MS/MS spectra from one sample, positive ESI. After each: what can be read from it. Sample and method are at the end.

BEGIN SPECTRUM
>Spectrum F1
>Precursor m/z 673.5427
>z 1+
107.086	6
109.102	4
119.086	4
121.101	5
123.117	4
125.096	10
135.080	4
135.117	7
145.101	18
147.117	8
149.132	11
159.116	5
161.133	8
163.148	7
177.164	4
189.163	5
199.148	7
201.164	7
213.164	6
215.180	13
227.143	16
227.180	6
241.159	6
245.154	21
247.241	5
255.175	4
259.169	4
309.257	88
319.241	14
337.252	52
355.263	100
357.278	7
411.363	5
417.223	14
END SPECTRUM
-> Small ions: 163.148 C12H19+, 161.133 C12H17+, 149.132 C11H17+, 147.117 C11H15+, 145.101 C11H13+, 135.117 C10H15+, 125.096 C8H13O+, 107.086 C8H11+. Retention 7.9 min.

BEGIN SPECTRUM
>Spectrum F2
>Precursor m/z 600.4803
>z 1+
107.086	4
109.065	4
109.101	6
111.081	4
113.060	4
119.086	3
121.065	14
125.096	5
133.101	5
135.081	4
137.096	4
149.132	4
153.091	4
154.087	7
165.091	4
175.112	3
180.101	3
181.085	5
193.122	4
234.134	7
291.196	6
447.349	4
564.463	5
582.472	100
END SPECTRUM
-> Small ions: 154.087 C8H12NO2+, 133.101 C10H13+, 121.065 C8H9O+, 109.101 C8H13+. Retention 7.9 min.

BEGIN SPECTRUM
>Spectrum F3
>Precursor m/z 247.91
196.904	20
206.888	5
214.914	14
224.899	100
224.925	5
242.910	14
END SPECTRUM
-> Reads as inorganic or metal-containing ion. Retention 11.9 min.

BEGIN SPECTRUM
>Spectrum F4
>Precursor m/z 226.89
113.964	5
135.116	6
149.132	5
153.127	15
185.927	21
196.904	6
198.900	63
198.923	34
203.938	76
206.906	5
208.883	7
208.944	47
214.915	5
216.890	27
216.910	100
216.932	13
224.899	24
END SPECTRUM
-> Reads as inorganic or metal-containing ion. Retention 12.0 min.

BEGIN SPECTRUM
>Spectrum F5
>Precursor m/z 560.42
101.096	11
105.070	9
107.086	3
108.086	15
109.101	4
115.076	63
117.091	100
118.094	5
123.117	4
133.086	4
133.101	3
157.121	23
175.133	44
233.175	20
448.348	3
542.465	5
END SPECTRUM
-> Small ions: 117.091 C6H13O2+, 115.076 C6H11O2+, 105.070 C8H9+, 101.096 C6H13O+. Retention 8.0 min.

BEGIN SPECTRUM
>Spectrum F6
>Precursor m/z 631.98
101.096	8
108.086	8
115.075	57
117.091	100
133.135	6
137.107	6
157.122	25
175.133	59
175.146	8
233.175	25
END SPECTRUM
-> Small ions: 157.122 C9H17O2+, 117.091 C6H13O2+, 115.075 C6H11O2+, 101.096 C6H13O+. Retention 10.6 min.

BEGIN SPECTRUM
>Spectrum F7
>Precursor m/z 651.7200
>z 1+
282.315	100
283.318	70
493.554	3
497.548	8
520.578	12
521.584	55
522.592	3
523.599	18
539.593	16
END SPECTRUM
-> Best ion formula, uncertain: C44H92NO+. The selected precursor is its M+1 isotope peak. Retention 10.0 min.

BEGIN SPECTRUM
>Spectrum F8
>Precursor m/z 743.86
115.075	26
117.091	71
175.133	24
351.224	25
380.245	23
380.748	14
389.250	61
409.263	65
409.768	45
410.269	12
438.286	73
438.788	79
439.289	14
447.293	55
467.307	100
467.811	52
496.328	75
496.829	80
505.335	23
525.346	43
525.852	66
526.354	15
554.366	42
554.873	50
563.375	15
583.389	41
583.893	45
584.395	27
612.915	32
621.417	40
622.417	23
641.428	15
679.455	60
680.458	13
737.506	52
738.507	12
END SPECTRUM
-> Small ions: 117.091 C6H13O2+, 115.075 C6H11O2+. Retention 9.3 min.

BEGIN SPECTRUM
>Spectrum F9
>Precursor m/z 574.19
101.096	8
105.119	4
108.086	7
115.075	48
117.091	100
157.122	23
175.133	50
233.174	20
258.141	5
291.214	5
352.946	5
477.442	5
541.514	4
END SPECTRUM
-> Small ions: 157.122 C9H17O2+, 117.091 C6H13O2+, 115.075 C6H11O2+, 101.096 C6H13O+. Retention 9.4 min.

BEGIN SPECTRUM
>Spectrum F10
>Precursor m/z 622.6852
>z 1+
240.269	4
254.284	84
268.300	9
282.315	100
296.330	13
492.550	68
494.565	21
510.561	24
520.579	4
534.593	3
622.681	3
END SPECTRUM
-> No annotation. Retention 8.9 min.

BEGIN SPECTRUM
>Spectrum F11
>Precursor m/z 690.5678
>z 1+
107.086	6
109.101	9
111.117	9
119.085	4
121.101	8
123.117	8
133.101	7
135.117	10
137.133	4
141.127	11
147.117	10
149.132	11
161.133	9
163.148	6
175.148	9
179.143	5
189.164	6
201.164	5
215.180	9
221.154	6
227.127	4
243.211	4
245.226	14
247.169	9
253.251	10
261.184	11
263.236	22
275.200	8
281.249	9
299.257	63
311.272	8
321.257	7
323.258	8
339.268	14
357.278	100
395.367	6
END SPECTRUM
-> Small ions: 163.148 C12H19+, 161.133 C12H17+, 147.117 C11H15+, 141.127 C9H17O+, 135.117 C10H15+, 133.101 C10H13+, 123.117 C9H15+, 111.117 C8H15+, 109.101 C8H13+, 107.086 C8H11+. Retention 8.2 min.

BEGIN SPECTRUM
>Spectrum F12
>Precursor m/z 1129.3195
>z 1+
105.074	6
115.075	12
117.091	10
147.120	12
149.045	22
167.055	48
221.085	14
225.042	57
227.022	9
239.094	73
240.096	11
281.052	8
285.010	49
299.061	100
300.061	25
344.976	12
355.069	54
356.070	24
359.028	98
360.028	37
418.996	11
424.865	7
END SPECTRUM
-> Reads as siloxane background ion. Retention 9.3 min.

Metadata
Listed for the study as a whole: Homo sapiens, Felis catus
Instrument: qExactive
Method: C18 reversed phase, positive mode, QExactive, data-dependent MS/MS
Extract: 70% methanol swab extract
Title: Fermentation Festival Samples GNPS
Keywords: Fermentation
MassIVE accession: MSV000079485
